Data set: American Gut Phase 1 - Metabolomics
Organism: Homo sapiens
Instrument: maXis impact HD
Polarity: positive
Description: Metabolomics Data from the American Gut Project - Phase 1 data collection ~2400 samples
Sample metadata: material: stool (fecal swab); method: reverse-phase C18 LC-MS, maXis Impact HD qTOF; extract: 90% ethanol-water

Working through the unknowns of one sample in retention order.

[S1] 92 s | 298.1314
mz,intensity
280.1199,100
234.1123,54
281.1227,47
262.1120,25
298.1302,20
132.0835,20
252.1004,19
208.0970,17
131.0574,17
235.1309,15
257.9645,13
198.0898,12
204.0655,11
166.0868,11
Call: Precursor loses H2O to 280.1199. Small ions: 166.0868 C9H12NO2+. Formula: undetermined. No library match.

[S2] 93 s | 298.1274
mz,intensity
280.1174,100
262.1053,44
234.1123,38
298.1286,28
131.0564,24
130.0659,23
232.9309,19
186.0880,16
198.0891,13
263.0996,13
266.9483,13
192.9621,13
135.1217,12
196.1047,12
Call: Tentative composition C14H20NO6+. This scan alone may not settle the call. Estimated probability 0.81.
Peaks:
  198.0891 C10H14O4+•
  234.1123 C13H16NO3+ (loss of CH2O2 + H2O)
  262.1053 C14H16NO4+ (loss of 2 H2O)
  280.1174 C14H18NO5+ (loss of H2O)
  298.1286 C14H20NO6+ (precursor)

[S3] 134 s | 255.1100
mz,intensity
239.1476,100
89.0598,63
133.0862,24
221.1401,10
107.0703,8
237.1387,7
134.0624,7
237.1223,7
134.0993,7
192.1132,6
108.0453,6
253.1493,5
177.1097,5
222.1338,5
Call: Ion formula C13H16N2NaO2+; adduct and structure open. Another ion of the same compound would help confirm this. Some main peaks are unassigned, so the spectrum may be mixed.

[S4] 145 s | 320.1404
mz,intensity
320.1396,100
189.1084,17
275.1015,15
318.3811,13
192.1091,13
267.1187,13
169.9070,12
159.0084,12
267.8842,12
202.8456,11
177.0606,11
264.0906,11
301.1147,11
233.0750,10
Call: Tentative composition C16H19FN3O3+. This scan alone may not settle the call.

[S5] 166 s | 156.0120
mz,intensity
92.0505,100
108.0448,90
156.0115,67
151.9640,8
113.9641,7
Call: Tentative composition C6H6NO2S+. This scan alone may not settle the call.

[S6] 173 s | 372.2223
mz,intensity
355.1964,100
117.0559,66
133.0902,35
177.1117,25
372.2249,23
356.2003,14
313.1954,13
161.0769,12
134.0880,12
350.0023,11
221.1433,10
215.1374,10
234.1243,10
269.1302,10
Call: Likely O=C(O)CCOCCOCCOCCOCCOCCOCCO (C15H30O9, [M+NH4]+).

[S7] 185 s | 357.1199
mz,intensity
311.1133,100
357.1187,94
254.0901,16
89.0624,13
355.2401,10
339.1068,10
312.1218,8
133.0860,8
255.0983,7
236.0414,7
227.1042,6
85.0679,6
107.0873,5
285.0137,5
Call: Precursor loses CH2O2 to 311.1133. Small ions: 133.0860 C6H13O3+. Formula: undetermined. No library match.

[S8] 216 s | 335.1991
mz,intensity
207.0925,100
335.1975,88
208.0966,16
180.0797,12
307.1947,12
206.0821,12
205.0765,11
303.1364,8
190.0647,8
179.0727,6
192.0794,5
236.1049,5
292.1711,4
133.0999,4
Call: Likely CN1CCN(Cc2ccc(-c3ccccc3-c3nn[nH]n3)cc2)CC1 (C19H22N6, [M+H]+). Likely class: Benzene and substituted derivatives. Estimated probability 0.71.
Peaks:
  180.0797 C13H10N+
  190.0647 C14H8N+
  192.0794 C14H10N+
  205.0765 C14H9N2+
  207.0925 C14H11N2+
  335.1975 C19H23N6+ (precursor)
Chance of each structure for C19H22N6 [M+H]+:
  0.71 CN1CCN(Cc2ccc(-c3ccccc3-c3nn[nH]n3)cc2)CC1
  0.03 CCCCC(N)=NCc1ccc(-c2ccccc2-c2nn[nH]n2)cc1
  0.26 something else
